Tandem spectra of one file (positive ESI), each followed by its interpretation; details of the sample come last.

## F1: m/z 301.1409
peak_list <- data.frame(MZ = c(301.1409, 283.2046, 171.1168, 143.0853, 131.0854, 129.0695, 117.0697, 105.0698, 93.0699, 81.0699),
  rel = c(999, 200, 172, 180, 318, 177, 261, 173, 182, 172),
  ion = c("precursor", NA, "C13H15+", "C11H11+", "C10H11+", "C10H9+", "C9H9+", "C8H9+", "C7H9+", "C6H9+"))
Interpretation: C16H22NaO4+; most likely C16H22O4 as [M+Na]+. No structure assigned. Retention 406 s.

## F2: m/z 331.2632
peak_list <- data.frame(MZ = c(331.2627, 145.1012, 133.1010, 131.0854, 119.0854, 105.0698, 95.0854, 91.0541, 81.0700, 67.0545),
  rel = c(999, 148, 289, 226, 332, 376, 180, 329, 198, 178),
  ion = c("precursor", "C11H13+", "C10H13+", "C10H11+", "C9H11+", "C8H9+", "C7H11+", "C7H7+", "C6H9+", "C5H7+"))
Interpretation: C22H35O2+; most likely C22H34O2 as [M+H]+. No structure assigned. Class: Fatty Acyls. Retention 410 s.

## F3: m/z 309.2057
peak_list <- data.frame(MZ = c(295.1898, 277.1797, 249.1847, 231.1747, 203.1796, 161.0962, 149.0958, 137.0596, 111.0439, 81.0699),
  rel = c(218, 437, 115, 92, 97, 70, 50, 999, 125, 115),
  ion = c("C17H27O4+", "C17H25O3+", "C16H25O2+", "C16H23O+", "C15H23+", "C11H13O+", "C10H13O+", "C8H9O2+", "C6H7O2+", "C6H9+"))
Interpretation: C18H29O4+; most likely C18H28O4 as [M+H]+. No structure assigned. Retention 411 s.

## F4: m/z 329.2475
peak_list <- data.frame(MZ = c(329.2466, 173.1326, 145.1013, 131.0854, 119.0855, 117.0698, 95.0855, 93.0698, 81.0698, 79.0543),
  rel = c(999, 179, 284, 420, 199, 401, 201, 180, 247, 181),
  ion = c("precursor", "C13H17+", "C11H13+", "C10H11+", "C9H11+", "C9H9+", "C7H11+", "C7H9+", "C6H9+", "C6H7+"))
Interpretation: Likely the lipid FA 22:5;O (C22H34O3, [M+H-H2O]+). Retention 412 s.

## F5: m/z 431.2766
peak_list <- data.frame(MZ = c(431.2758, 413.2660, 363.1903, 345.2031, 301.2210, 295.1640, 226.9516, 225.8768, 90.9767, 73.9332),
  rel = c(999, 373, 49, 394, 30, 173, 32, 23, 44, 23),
  ion = c("precursor", "C24H38NaO4+", NA, "C19H30NaO4+", NA, NA, NA, NA, NA, NA))
Interpretation: Best ion formula, uncertain: C24H40NaO5+. Another ion of the same compound would help confirm this. Retention 412 s.

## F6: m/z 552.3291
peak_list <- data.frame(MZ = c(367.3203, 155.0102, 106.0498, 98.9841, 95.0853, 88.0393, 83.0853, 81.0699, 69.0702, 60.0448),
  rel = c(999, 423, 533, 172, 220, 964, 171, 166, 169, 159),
  ion = c("C23H43O3+", "C3H8O5P+", "C3H8NO3+", "H4O4P+", "C7H11+", "C3H6NO2+", "C6H11+", "C6H9+", "C5H9+", "C2H6NO+"))
Interpretation: A weak lead: LPS 20:1, C26H50NO9P, [M+H]+. Retention 414 s.

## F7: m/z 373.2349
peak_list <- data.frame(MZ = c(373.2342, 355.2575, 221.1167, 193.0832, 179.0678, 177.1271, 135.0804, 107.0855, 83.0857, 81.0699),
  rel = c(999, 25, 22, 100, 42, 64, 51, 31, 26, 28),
  ion = c("precursor", NA, "C13H17O3+", "C9H14NaO3+", "C8H12NaO3+", "C12H17O+", "C9H11O+", "C8H11+", "C6H11+", "C6H9+"))
Interpretation: Best ion formula, uncertain: C21H34NaO4+. Retention 415 s.

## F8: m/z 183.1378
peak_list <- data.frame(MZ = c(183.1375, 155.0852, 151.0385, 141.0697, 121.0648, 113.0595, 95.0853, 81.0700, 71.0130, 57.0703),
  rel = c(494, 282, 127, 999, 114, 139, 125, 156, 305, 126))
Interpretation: Composition C11H19O2+; not identified further. Retention 416 s.

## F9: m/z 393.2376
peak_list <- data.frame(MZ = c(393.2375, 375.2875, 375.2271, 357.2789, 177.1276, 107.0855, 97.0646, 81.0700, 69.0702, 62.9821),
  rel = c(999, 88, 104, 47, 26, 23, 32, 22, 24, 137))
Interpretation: Precursor loses H2O to 375.2271. By mass alone: 107.0855 C8H11+, 97.0646 C6H9O+, 81.0700 C6H9+, 69.0702 C5H9+. Retention 417 s.

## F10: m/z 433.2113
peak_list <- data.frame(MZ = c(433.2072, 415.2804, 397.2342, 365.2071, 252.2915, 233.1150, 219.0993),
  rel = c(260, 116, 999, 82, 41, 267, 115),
  ion = c("precursor", NA, "C23H34NaO4+", NA, NA, "C12H18NaO3+", "C11H16NaO3+"))
Interpretation: C23H35ClNaO4+; most likely C23H35ClO4 as [M+Na]+. No structure assigned. This scan alone may not settle the call. Retention 418 s.

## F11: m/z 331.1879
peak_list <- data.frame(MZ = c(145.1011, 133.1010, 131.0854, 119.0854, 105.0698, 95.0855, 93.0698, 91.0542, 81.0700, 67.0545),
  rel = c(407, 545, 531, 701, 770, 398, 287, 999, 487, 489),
  ion = c("C11H13+", "C10H13+", "C10H11+", "C9H11+", "C8H9+", "C7H11+", "C7H9+", "C7H7+", "C6H9+", "C5H7+"))
Interpretation: C18H28NaO4+; most likely C18H28O4 as [M+Na]+. No structure assigned. Retention 420 s.

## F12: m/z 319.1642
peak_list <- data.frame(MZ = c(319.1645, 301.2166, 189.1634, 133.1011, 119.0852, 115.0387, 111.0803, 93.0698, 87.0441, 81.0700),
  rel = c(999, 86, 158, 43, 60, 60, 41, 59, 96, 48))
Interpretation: By mass alone: 133.1011 C10H13+, 119.0852 C9H11+, 115.0387 C5H7O3+, 111.0803 C7H11O+, 93.0698 C7H9+, 87.0441 C4H7O2+, 81.0700 C6H9+. Retention 420 s.

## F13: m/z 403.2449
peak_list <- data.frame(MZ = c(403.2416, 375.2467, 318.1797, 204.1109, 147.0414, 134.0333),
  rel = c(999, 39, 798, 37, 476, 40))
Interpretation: Tentative formulas, best first: C22H36NaO5+ (score 0.11, explains 64%). Retention 423 s.

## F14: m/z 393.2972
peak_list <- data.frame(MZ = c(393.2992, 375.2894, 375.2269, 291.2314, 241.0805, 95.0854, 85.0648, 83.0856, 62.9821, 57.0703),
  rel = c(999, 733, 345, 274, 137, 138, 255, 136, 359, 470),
  ion = c("precursor", NA, NA, "C19H31O2+", NA, "C7H11+", "C5H9O+", "C6H11+", NA, "C4H9+"))
Interpretation: Best ion formula, uncertain: C22H42NaO4+. The call may need more than this one scan. Retention 426 s.
Possible structures for C22H42O4 [M+Na]+ (probability): Dioctyl adipate, CCCCCCCCOC(=O)CCCCC(=O)OCCCCCCCC: 0.12; Di(2-ethylhexyl) adipate, CCCCC(CC)COC(=O)CCCCC(=O)OCC(CC)CCCC: 0.03; other: 0.85

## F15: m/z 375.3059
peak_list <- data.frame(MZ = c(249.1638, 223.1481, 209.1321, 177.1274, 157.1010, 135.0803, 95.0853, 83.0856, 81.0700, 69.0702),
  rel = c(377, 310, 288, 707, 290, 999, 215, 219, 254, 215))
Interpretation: By mass alone: 157.1010 C12H13+, 135.0803 C9H11O+, 95.0853 C7H11+, 83.0856 C6H11+, 81.0700 C6H9+, 69.0702 C5H9+. Retention 426 s.

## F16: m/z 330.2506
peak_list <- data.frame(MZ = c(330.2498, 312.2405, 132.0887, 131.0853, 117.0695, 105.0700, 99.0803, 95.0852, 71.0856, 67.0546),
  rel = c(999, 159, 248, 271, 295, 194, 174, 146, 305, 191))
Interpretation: Composition C22H33O2+; not identified further. What was isolated is the M+1 isotope of that ion. Retention 428 s.

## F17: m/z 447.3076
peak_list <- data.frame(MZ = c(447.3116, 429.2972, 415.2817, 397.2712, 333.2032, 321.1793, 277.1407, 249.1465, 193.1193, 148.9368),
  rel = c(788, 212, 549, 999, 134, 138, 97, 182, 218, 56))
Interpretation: Precursor loses H2O to 429.2972, CH4O to 415.2817. Tentative formulas, best first: C25H44NaO5+ (score 0.22, explains 78%). Retention 428 s.

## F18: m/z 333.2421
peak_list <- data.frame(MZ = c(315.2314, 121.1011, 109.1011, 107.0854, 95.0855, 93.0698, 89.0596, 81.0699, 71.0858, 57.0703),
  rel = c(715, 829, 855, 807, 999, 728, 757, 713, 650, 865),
  ion = c("C21H31O2+", "C9H13+", "C8H13+", "C8H11+", "C7H11+", "C7H9+", NA, "C6H9+", "C5H11+", "C4H9+"))
Interpretation: Composition C21H33O3+; not identified further. This scan alone may not settle the call. Retention 431 s.

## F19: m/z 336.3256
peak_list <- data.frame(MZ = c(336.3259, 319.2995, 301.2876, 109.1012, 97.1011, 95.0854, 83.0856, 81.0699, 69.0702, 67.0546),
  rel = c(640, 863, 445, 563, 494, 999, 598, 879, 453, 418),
  ion = c("precursor", "C22H39O+", "C22H37+", "C8H13+", "C7H13+", "C7H11+", "C6H11+", "C6H9+", "C5H9+", "C5H7+"))
Interpretation: A weak lead: FA 22:2 amide, C22H41NO, [M+H]+. Retention 434 s.

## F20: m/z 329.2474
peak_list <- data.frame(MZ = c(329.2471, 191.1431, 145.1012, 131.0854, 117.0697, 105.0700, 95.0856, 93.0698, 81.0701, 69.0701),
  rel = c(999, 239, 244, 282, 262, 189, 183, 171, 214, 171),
  ion = c("precursor", "C13H19O+", "C11H13+", "C10H11+", "C9H9+", "C8H9+", "C7H11+", "C7H9+", "C6H9+", "C5H9+"))
Interpretation: Likely the lipid FA 22:5;O (C22H34O3, [M+H-H2O]+). Retention 435 s.

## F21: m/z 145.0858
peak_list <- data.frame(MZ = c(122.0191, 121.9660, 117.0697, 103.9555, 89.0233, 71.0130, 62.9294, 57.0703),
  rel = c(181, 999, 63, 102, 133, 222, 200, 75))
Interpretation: C7H13O3+; most likely C7H12O3 as [M+H]+. No structure assigned. Much of the strong signal is not assigned to this ion. Retention 436 s.

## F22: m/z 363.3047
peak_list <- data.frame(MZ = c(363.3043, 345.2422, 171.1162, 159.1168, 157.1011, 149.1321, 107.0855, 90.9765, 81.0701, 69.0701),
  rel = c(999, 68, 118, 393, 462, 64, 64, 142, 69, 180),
  ion = c("precursor", NA, "C13H15+", "C12H15+", "C12H13+", "C11H17+", "C8H11+", NA, "C6H9+", "C5H9+"))
Interpretation: Best ion formula, uncertain: C27H39+. Retention 438 s.

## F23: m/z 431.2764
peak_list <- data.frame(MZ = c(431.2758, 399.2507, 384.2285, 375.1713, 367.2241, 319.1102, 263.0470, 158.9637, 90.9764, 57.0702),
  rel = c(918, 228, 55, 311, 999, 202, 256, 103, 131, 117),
  ion = c("precursor", "C23H36NaO4+", NA, NA, NA, NA, NA, NA, NA, "C4H9+"))
Interpretation: Best ion formula, uncertain: C24H40NaO5+. This scan alone may not settle the call. Retention 439 s.

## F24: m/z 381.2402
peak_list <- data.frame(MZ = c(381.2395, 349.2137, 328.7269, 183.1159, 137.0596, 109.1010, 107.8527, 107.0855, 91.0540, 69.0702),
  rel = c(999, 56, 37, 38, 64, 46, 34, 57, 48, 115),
  ion = c("precursor", "C22H30NaO2+", NA, "C14H15+", "C8H9O2+", "C8H13+", NA, "C8H11+", "C7H7+", "C5H9+"))
Interpretation: Best ion formula, uncertain: C23H34NaO3+. Another ion of the same compound would help confirm this. Retention 439 s.

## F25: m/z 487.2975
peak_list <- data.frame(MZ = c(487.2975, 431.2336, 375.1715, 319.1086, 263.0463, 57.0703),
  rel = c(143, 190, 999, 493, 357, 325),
  ion = c("precursor", "C25H36O4P+", "C21H28O4P+", "C17H20O4P+", "C13H12O4P+", "C4H9+"))
Interpretation: [M+H]+ of C29H43O4P; best candidate, uncertain: CC(C)(C)c1cc2c(c(C(C)(C)C)c1)OP(=O)(O)Oc1c(cc(C(C)(C)C)cc1C(C)(C)C)C2. Class: Organic phosphoric acids and derivatives. Retention 440 s.
Possible structures for C29H43O4P [M+H]+ (probability): CC(C)(C)c1cc2c(c(C(C)(C)C)c1)OP(=O)(O)Oc1c(cc(C(C)(C)C)cc1C(C)(C)C)C2: 0.54; CC(C)(C)c1ccc2c(C(C)(C)C)c1Cc1c(C(C)(C)C)ccc(c1C(C)(C)C)OP(=O)(O)O2: 0.04; COP1(=O)Oc2c(cc(C(C)(C)C)cc2C(C)(C)C)-c2cc(C(C)(C)C)cc(C(C)(C)C)c2O1: 0.04; CC(C)(C)c1cc2c(c(C(C)(C)C)c1)Cc1c(cc(C(C)(C)C)cc1C(C)(C)C)OP(=O)(O)O2: 0.04; other: 0.34

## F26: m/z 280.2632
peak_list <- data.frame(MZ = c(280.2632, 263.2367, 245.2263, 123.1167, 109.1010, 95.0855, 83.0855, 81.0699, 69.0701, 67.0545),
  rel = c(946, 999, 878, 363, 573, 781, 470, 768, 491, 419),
  ion = c("precursor", "C18H31O+", "C18H29+", "C9H15+", "C8H13+", "C7H11+", "C6H11+", "C6H9+", "C5H9+", "C5H7+"))
Interpretation: A weak lead: FA 18:2 amide, C18H33NO, [M+H]+. Retention 441 s.

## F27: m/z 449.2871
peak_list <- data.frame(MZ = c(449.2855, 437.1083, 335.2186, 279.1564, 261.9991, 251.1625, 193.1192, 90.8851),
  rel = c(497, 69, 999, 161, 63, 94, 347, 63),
  ion = c("precursor", NA, "C18H32NaO4+", "C14H24NaO4+", NA, NA, "C10H18NaO2+", NA))
Interpretation: Best ion formula, uncertain: C24H42NaO6+. Retention 444 s.

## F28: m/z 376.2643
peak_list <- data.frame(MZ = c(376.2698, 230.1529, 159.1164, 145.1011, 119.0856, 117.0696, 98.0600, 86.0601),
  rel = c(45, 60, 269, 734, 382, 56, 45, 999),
  ion = c(NA, "C15H20NO+", "C12H15+", "C11H13+", "C9H11+", "C9H9+", "C5H8NO+", "C4H8NO+"))
Interpretation: Best ion formula, uncertain: C26H34NO+. Retention 444 s.

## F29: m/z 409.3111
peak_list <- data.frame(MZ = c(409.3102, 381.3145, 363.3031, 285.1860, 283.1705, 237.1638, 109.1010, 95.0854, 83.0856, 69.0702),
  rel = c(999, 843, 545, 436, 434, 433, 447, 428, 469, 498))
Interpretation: Tentative formulas, best first: C28H41O2+ (score 0.82, explains 84%). If C28H41O2+: main product ions: 381.3145 C27H41O+, 363.3031 C27H39+, 237.1638 C18H21+, 109.1010 C8H13+, 95.0854 C7H11+, 83.0856 C6H11+, 69.0702 C5H9+. Retention 447 s.

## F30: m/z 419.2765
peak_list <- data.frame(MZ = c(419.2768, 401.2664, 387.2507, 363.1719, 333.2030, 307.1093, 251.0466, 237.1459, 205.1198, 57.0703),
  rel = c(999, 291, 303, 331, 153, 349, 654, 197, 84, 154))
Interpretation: C23H40NaO5+; most likely C23H40O5 as [M+Na]+. No structure assigned. Retention 452 s.

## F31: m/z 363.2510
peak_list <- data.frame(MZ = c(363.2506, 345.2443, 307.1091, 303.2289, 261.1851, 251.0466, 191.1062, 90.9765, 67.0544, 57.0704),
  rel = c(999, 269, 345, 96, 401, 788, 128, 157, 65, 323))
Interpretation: Best ion formula, uncertain: C20H36NaO4+. This scan alone may not settle the call. Retention 452 s.

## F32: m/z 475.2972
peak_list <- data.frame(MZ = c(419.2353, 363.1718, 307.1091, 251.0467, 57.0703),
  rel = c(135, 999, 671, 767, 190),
  ion = c("C24H36O4P+", "C20H28O4P+", "C16H20O4P+", "C12H12O4P+", "C4H9+"))
Interpretation: [M+H]+ of C28H43O4P; best candidate, uncertain: bis(2,4-ditert-butylphenyl) hydrogen phosphate, CC(C)(C)c1ccc(OP(=O)(O)Oc2ccc(C(C)(C)C)cc2C(C)(C)C)c(C(C)(C)C)c1. Class: Organic phosphoric acids and derivatives. Retention 455 s.
Possible structures for C28H43O4P [M+H]+ (probability): bis(2,4-ditert-butylphenyl) hydrogen phosphate, CC(C)(C)c1ccc(OP(=O)(O)Oc2ccc(C(C)(C)C)cc2C(C)(C)C)c(C(C)(C)C)c1: 0.59; other: 0.41

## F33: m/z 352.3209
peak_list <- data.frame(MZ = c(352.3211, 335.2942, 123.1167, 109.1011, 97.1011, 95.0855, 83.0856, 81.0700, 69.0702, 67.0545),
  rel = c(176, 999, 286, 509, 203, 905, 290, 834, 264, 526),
  ion = c("precursor", "C22H39O2+", "C9H15+", "C8H13+", "C7H13+", "C7H11+", "C6H11+", "C6H9+", "C5H9+", "C5H7+"))
Interpretation: A weak lead: FA 22:3, C22H38O2, [M+NH4]+. Retention 455 s.

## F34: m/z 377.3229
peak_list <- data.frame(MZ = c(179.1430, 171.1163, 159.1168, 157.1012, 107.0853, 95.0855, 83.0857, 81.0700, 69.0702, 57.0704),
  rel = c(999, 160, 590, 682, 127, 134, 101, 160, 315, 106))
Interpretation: By mass alone: 171.1163 C13H15+, 159.1168 C12H15+, 157.1012 C12H13+, 107.0853 C8H11+, 95.0855 C7H11+, 83.0857 C6H11+, 81.0700 C6H9+, 69.0702 C5H9+, 57.0704 C4H9+. Retention 457 s.

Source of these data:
Source given for the study: environmental samples
Mass spectrometer: Q Exactive
Study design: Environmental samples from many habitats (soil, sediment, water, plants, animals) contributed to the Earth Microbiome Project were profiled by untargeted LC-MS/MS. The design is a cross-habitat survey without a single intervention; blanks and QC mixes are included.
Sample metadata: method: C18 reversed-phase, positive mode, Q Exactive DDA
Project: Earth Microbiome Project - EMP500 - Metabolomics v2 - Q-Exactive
